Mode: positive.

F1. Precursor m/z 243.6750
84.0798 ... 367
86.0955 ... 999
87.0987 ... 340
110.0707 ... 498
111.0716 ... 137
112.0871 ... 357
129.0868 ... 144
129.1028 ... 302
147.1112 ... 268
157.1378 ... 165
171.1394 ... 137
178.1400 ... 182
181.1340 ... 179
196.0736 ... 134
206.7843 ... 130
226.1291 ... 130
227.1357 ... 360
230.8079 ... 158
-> No confident formula. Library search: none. Observed at 119 s.

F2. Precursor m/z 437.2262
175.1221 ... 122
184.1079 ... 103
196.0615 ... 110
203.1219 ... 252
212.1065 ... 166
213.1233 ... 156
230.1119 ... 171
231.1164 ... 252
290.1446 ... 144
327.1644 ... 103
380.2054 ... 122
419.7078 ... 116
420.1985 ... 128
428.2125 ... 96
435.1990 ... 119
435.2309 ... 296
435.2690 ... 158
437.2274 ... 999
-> Neutral losses: NH3 to 420.1985. No confident formula. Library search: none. Observed at 120 s.

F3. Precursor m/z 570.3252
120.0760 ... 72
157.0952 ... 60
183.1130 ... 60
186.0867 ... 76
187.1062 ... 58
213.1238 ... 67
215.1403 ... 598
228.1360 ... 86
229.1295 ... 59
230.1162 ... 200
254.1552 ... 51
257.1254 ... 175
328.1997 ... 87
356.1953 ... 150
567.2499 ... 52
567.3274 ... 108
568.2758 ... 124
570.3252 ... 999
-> Tentative composition C25H44N7O8+. This scan alone may not settle the call. Observed at 135 s.
Assigned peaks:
570.3252 C25H44N7O8+ (precursor)
257.1254 C10H17N4O4+
254.1552 C17H20NO+
230.1162 C10H12N7+
229.1295 C9H17N4O3+
215.1403 C10H19N2O3+
213.1238 C10H17N2O3+
186.0867 C7H12N3O3+
183.1130 C9H15N2O2+
120.0760 C3H10N3O2+

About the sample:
Organism: Mus musculus
Acquired on: maXis
Preparation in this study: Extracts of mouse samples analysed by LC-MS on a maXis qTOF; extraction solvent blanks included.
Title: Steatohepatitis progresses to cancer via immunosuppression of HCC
Keywords: HCC, NAFLD, NASH
